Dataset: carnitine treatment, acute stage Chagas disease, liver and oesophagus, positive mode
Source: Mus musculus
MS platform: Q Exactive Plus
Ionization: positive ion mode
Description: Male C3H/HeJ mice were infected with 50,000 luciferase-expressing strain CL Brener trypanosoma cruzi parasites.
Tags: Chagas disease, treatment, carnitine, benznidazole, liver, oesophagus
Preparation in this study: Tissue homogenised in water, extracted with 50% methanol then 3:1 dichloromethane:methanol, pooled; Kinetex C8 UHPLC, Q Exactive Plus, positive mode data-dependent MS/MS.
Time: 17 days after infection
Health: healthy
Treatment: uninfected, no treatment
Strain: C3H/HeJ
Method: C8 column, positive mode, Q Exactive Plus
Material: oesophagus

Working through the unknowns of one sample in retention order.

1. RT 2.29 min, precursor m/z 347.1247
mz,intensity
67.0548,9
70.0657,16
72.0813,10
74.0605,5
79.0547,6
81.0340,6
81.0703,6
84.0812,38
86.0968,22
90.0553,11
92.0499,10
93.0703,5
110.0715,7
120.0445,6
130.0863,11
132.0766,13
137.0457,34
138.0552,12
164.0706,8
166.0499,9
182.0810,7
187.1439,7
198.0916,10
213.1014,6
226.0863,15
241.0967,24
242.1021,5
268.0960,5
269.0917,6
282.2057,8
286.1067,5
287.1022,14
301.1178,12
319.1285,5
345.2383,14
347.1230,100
Low-mass fragments fit 138.0552 C7H8NO2+, 110.0715 C5H8N3+, 93.0703 C7H9+, 92.0499 C6H6N+, 90.0553 C3H8NO2+, 86.0968 C5H12N+, 84.0812 C5H10N+, 81.0703 C6H9+, 81.0340 C5H5O+, 79.0547 C6H7+, 74.0605 C3H8NO+, 72.0813 C4H10N+, 70.0657 C4H8N+, 67.0548 C5H7+. Candidate ion formulas, none certain: C18H15N6O2+ (78% of fragment height). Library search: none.

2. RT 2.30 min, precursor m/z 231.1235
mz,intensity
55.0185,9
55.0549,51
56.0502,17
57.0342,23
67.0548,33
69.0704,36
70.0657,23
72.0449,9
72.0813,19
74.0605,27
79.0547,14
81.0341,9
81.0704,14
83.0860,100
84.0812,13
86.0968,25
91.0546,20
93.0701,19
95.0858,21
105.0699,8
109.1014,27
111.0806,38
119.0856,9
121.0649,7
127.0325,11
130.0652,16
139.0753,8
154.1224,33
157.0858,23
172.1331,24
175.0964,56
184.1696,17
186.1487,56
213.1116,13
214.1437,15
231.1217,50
Precursor loses C6H10O5 to 69.0704. Low-mass fragments fit 130.0652 C9H8N+, 111.0806 C7H11O+, 109.1014 C8H13+, 95.0858 C7H11+, 93.0701 C7H9+, 86.0968 C5H12N+, 84.0812 C5H10N+, 83.0860 C6H11+, 81.0704 C6H9+, 81.0341 C5H5O+, 79.0547 C6H7+, 74.0605 C3H8NO+, 72.0813 C4H10N+, 72.0449 C3H6NO+, 70.0657 C4H8N+, 69.0704 C5H9+, 67.0548 C5H7+, 57.0342 C3H5O+, 56.0502 C3H6N+, 55.0549 C4H7+, 55.0185 C3H3O+. No confident formula. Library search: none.

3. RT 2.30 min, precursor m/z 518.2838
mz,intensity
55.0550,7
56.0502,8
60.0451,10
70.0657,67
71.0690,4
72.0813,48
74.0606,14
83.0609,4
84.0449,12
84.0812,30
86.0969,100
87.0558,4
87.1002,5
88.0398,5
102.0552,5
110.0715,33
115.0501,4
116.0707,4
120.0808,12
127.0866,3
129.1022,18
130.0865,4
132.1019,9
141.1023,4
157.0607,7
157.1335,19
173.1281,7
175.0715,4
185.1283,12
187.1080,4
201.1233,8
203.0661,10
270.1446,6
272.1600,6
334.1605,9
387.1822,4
Low-mass fragments fit 157.0607 C6H9N2O3+, 120.0808 C8H10N+, 110.0715 C5H8N3+, 86.0969 C5H12N+, 84.0812 C5H10N+, 84.0449 C4H6NO+, 74.0606 C3H8NO+, 72.0813 C4H10N+, 70.0657 C4H8N+, 60.0451 C2H6NO+, 56.0502 C3H6N+, 55.0550 C4H7+. No confident formula. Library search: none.

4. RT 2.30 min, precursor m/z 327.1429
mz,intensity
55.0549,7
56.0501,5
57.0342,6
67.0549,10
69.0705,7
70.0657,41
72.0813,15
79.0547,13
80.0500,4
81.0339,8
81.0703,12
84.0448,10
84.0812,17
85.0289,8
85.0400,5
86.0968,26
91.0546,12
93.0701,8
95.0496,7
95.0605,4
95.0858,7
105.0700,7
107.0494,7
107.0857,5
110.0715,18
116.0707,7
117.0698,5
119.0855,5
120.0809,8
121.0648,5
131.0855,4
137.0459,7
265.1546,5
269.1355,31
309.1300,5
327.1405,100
Low-mass fragments fit 131.0855 C10H11+, 120.0809 C8H10N+, 119.0855 C9H11+, 117.0698 C9H9+, 116.0707 C5H10NO2+, 110.0715 C5H8N3+, 107.0857 C8H11+, 107.0494 C7H7O+, 105.0700 C8H9+, 95.0858 C7H11+, 95.0605 C5H7N2+, 95.0496 C6H7O+, 93.0701 C7H9+, 91.0546 C7H7+, 86.0968 C5H12N+, 85.0400 C3H5N2O+, 85.0289 C4H5O2+, 84.0812 C5H10N+, 84.0448 C4H6NO+, 81.0703 C6H9+, 81.0339 C5H5O+, 80.0500 C5H6N+, 79.0547 C6H7+, 72.0813 C4H10N+, 70.0657 C4H8N+, 69.0705 C5H9+, 67.0549 C5H7+, 57.0342 C3H5O+, 56.0501 C3H6N+, 55.0549 C4H7+. No confident formula. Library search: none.

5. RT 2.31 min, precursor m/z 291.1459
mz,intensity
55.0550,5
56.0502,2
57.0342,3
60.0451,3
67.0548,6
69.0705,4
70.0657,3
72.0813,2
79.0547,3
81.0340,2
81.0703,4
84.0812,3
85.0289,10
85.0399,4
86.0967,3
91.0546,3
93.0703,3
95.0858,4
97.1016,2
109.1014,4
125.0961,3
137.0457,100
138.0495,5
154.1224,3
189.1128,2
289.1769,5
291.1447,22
Low-mass fragments fit 85.0289 C4H5O2+, 67.0548 C5H7+. Candidate ion formulas, none certain: C14H19N4O3+ (91% of fragment height). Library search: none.

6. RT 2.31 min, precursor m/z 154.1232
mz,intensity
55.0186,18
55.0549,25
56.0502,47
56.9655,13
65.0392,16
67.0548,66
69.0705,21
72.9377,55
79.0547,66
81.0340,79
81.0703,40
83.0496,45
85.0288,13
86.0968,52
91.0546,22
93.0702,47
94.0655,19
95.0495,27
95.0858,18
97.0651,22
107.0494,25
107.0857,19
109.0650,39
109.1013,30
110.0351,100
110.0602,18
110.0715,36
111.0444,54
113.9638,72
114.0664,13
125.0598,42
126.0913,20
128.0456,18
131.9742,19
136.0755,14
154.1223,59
Tentative composition C9H16NO+. The call may need more than this one scan. Estimated probability 0.55.
Fragment ions: m/z 55.0186 C3H3O+ loss of C6H13N | m/z 55.0549 C4H7+ loss of C5H9NO | m/z 56.0502 C3H6N+ loss of C6H10O | m/z 65.0392 C5H5+ loss of C4H11NO | m/z 67.0548 C5H7+ loss of C4H9NO | m/z 69.0705 C5H9+ loss of C4H7NO | m/z 79.0547 C6H7+ loss of C3H9NO | m/z 81.0340 C5H5O+ loss of C4H11N | m/z 81.0703 C6H9+ loss of C3H7NO | m/z 83.0496 C5H7O+ loss of C4H9N | m/z 86.0968 C5H12N+ loss of C4H4O | m/z 91.0546 C7H7+ loss of C2H9NO | m/z 93.0702 C7H9+ loss of C2H7NO | m/z 94.0655 C6H8N+ loss of C3H8O | m/z 95.0495 C6H7O+ loss of C3H9N | m/z 95.0858 C7H11+ loss of C2H5NO | m/z 97.0651 C6H9O+ loss of C3H7N | m/z 107.0857 C8H11+ loss of CH5NO | m/z 109.0650 C7H9O+ loss of C2H7N | m/z 109.1013 C8H13+ loss of CH3NO | m/z 110.0602 C6H8NO+ loss of C3H8 | m/z 126.0913 C7H12NO+ loss of C2H4 | m/z 154.1223 precursor
Candidates for C9H17NO2 [M+H-H2O]+, with the chance of each: gabapentin, NCC1(CC(=O)O)CCCCC1 0.10 | something else 0.90

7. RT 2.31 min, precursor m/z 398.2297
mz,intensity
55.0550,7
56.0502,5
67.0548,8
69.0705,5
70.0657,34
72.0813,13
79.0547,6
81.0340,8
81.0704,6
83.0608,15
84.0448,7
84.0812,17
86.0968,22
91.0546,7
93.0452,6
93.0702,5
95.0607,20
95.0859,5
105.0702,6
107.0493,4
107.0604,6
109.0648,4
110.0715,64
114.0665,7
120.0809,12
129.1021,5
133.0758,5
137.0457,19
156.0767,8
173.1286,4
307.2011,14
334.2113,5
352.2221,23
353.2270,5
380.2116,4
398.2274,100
Low-mass fragments fit 156.0767 C6H10N3O2+, 133.0758 C8H9N2+, 120.0809 C8H10N+, 114.0665 C4H8N3O+, 110.0715 C5H8N3+, 107.0604 C6H7N2+, 107.0493 C7H7O+, 105.0702 C8H9+, 95.0859 C7H11+, 95.0607 C5H7N2+, 93.0702 C7H9+, 93.0452 C5H5N2+, 91.0546 C7H7+, 86.0968 C5H12N+, 84.0812 C5H10N+, 84.0448 C4H6NO+, 83.0608 C4H7N2+, 81.0704 C6H9+, 81.0340 C5H5O+, 79.0547 C6H7+, 72.0813 C4H10N+, 70.0657 C4H8N+, 69.0705 C5H9+, 67.0548 C5H7+, 56.0502 C3H6N+, 55.0550 C4H7+. No confident formula. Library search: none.

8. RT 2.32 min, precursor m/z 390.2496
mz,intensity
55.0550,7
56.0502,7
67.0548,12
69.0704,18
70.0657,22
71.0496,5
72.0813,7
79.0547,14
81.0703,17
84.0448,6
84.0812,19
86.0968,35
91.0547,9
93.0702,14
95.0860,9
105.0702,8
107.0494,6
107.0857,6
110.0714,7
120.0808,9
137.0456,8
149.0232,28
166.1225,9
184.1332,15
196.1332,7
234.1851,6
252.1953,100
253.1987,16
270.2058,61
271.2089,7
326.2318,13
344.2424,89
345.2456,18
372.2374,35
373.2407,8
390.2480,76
Candidate ion formulas, none certain: C19H36NO7+ (88% of fragment height). Top candidate: [M+H]+ of C19H35NO7. Assuming C19H36NO7+: fragments: 372.2374 C19H34NO6+, 344.2424 C18H34NO5+, 270.2058 C15H28NO3+, 252.1953 C15H26NO2+, 196.1332 C11H18NO2+, 184.1332 C10H18NO2+, 166.1225 C10H16NO+, 149.0232 C8H5O3+, 137.0456 C4H9O5+, 120.0808 C8H10N+, 107.0857 C8H11+, 107.0494 C7H7O+, 105.0702 C8H9+, 95.0860 C7H11+, 93.0702 C7H9+, 91.0547 C7H7+, 86.0968 C5H12N+, 84.0812 C5H10N+, 84.0448 C4H6NO+, 81.0703 C6H9+, 79.0547 C6H7+, 72.0813 C4H10N+, 71.0496 C4H7O+, 70.0657 C4H8N+, 69.0704 C5H9+, 67.0548 C5H7+, 56.0502 C3H6N+, 55.0550 C4H7+. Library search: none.

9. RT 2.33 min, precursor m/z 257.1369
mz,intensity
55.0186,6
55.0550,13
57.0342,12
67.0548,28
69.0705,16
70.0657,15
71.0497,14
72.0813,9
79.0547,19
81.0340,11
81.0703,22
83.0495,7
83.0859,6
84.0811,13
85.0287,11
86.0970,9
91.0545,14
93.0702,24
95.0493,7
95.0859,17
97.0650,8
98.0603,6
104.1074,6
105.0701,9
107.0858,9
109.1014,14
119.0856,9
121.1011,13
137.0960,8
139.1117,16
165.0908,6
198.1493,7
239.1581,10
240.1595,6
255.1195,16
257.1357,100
Low-mass fragments fit 119.0856 C9H11+, 109.1014 C8H13+, 107.0858 C8H11+, 105.0701 C8H9+, 104.1074 C5H14NO+, 98.0603 C5H8NO+, 97.0650 C6H9O+, 95.0859 C7H11+, 95.0493 C6H7O+, 93.0702 C7H9+, 91.0545 C7H7+, 86.0970 C5H12N+, 85.0287 C4H5O2+, 84.0811 C5H10N+, 83.0859 C6H11+, 83.0495 C5H7O+, 81.0703 C6H9+, 81.0340 C5H5O+, 79.0547 C6H7+, 72.0813 C4H10N+, 71.0497 C4H7O+, 70.0657 C4H8N+, 69.0705 C5H9+, 67.0548 C5H7+, 57.0342 C3H5O+, 55.0550 C4H7+, 55.0186 C3H3O+. No confident formula. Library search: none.

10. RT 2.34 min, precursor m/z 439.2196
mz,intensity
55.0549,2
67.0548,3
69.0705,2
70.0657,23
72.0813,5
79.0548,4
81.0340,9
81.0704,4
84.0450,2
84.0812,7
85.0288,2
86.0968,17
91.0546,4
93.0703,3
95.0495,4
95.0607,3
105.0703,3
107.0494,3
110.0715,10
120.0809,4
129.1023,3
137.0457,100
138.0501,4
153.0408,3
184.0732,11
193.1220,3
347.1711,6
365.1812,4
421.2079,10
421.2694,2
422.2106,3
Low-mass fragments fit 110.0715 C5H8N3+, 86.0968 C5H12N+, 84.0812 C5H10N+, 81.0340 C5H5O+, 70.0657 C4H8N+. No confident formula. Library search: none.

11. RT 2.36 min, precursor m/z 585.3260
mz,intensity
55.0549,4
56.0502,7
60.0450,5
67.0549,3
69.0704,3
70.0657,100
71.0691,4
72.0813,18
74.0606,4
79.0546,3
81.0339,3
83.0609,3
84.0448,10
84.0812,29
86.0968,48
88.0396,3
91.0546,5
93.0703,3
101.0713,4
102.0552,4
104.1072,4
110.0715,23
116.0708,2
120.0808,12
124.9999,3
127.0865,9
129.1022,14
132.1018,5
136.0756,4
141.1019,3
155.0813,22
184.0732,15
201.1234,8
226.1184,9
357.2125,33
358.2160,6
Ion C26H45N6O9+, likely [M+H]+ of C26H44N6O9; structure open. Class: Polypeptides. Estimated probability 0.86.
Fragment ions: m/z 56.0502 C3H6N+ | m/z 60.0450 C2H6NO+ | m/z 70.0657 C4H8N+ | m/z 72.0813 C4H10N+ | m/z 74.0606 C3H8NO+ | m/z 84.0448 C4H6NO+ | m/z 84.0812 C5H10N+ | m/z 86.0968 C5H12N+ | m/z 91.0546 C7H7+ | m/z 101.0713 C4H9N2O+ | m/z 104.1072 C5H14NO+ | m/z 110.0715 C5H8N3+ | m/z 120.0808 C8H10N+ | m/z 127.0865 C6H11N2O+ | m/z 129.1022 C6H13N2O+ | m/z 132.1018 C6H14NO2+ | m/z 155.0813 C7H11N2O2+ | m/z 184.0732 C9H12O4+• | m/z 201.1234 C9H17N2O3+ | m/z 226.1184 C10H16N3O3+

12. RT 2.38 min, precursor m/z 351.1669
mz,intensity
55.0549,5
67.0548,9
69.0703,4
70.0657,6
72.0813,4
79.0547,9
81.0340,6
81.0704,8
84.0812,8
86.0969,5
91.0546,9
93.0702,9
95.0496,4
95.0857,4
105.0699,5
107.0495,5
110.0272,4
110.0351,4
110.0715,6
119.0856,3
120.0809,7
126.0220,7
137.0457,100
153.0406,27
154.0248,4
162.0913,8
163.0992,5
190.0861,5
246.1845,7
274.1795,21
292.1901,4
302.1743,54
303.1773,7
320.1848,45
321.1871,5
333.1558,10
Low-mass fragments fit 120.0809 C8H10N+, 110.0715 C5H8N3+, 107.0495 C7H7O+, 93.0702 C7H9+, 91.0546 C7H7+, 84.0812 C5H10N+, 81.0704 C6H9+, 81.0340 C5H5O+, 79.0547 C6H7+, 70.0657 C4H8N+, 67.0548 C5H7+, 55.0549 C4H7+. No confident formula. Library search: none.

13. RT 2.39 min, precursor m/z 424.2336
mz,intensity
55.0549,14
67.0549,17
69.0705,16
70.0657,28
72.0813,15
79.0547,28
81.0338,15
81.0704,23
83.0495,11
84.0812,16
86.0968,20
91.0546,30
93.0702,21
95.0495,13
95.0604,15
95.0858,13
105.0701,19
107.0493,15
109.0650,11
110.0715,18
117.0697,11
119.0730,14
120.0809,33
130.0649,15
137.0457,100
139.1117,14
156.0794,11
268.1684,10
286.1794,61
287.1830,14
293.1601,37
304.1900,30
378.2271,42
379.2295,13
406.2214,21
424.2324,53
Tentative composition C22H34NO7+. The call may need more than this one scan. Estimated probability 0.55.
Fragment ions: m/z 55.0549 C4H7+ | m/z 67.0549 C5H7+ | m/z 69.0705 C5H9+ | m/z 70.0657 C4H8N+ | m/z 72.0813 C4H10N+ | m/z 79.0547 C6H7+ | m/z 81.0338 C5H5O+ | m/z 81.0704 C6H9+ | m/z 83.0495 C5H7O+ | m/z 84.0812 C5H10N+ | m/z 86.0968 C5H12N+ | m/z 91.0546 C7H7+ | m/z 93.0702 C7H9+ | m/z 95.0495 C6H7O+ | m/z 95.0858 C7H11+ | m/z 105.0701 C8H9+ | m/z 107.0493 C7H7O+ | m/z 109.0650 C7H9O+ | m/z 117.0697 C9H9+ | m/z 119.0730 C8H9N+• | m/z 120.0809 C8H10N+ | m/z 130.0649 C9H8N+ | m/z 137.0457 C4H9O5+ | m/z 139.1117 C9H15O+ | m/z 268.1684 C15H24O4+• | m/z 293.1601 C13H25O7+ | m/z 378.2271 C21H32NO5+ loss of CH2O2 | m/z 424.2324 precursor

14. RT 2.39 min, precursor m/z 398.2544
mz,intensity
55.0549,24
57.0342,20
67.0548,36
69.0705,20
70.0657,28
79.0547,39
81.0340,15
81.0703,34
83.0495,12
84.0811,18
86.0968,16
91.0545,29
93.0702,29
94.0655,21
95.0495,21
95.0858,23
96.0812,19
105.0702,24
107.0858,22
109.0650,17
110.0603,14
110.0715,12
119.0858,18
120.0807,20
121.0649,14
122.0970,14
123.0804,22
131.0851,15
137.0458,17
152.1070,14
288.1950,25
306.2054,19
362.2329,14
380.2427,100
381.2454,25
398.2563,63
Tentative composition C21H36NO6+. Estimated probability 0.75.
Fragment ions: m/z 55.0549 C4H7+ | m/z 57.0342 C3H5O+ | m/z 67.0548 C5H7+ | m/z 69.0705 C5H9+ | m/z 70.0657 C4H8N+ | m/z 79.0547 C6H7+ | m/z 81.0340 C5H5O+ | m/z 81.0703 C6H9+ | m/z 83.0495 C5H7O+ | m/z 84.0811 C5H10N+ | m/z 86.0968 C5H12N+ | m/z 91.0545 C7H7+ | m/z 93.0702 C7H9+ | m/z 94.0655 C6H8N+ | m/z 95.0495 C6H7O+ | m/z 95.0858 C7H11+ | m/z 96.0812 C6H10N+ | m/z 105.0702 C8H9+ | m/z 107.0858 C8H11+ | m/z 109.0650 C7H9O+ | m/z 110.0603 C6H8NO+ | m/z 119.0858 C9H11+ | m/z 120.0807 C8H10N+ | m/z 121.0649 C8H9O+ | m/z 122.0970 C8H12N+ | m/z 123.0804 C8H11O+ | m/z 131.0851 C10H11+ | m/z 137.0458 C4H9O5+ | m/z 152.1070 C9H14NO+ | m/z 362.2329 C21H32NO4+ loss of 2 H2O | m/z 380.2427 C21H34NO5+ loss of H2O | m/z 398.2563 precursor

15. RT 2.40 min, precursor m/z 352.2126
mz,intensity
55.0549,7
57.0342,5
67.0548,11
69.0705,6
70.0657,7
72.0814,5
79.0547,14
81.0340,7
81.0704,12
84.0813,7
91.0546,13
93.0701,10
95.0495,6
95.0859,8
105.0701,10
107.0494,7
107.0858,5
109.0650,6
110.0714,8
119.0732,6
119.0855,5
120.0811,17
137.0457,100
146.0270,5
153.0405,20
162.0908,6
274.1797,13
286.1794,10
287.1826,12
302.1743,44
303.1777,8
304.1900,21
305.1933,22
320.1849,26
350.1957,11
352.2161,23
Low-mass fragments fit 120.0811 C8H10N+, 110.0714 C5H8N3+, 109.0650 C7H9O+, 107.0858 C8H11+, 107.0494 C7H7O+, 105.0701 C8H9+, 95.0859 C7H11+, 95.0495 C6H7O+, 93.0701 C7H9+, 91.0546 C7H7+, 84.0813 C5H10N+, 81.0704 C6H9+, 81.0340 C5H5O+, 79.0547 C6H7+, 72.0814 C4H10N+, 70.0657 C4H8N+, 69.0705 C5H9+, 67.0548 C5H7+, 57.0342 C3H5O+, 55.0549 C4H7+. No confident formula. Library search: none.

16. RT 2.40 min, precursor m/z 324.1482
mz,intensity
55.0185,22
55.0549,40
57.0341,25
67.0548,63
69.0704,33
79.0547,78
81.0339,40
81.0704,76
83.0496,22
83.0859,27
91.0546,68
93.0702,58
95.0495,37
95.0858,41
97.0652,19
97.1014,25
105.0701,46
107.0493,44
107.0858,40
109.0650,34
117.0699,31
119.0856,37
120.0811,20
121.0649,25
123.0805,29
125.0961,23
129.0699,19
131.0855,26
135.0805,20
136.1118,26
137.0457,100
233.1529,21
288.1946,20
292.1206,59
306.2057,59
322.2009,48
Tentative composition C22H18N3+. This scan alone may not settle the call.
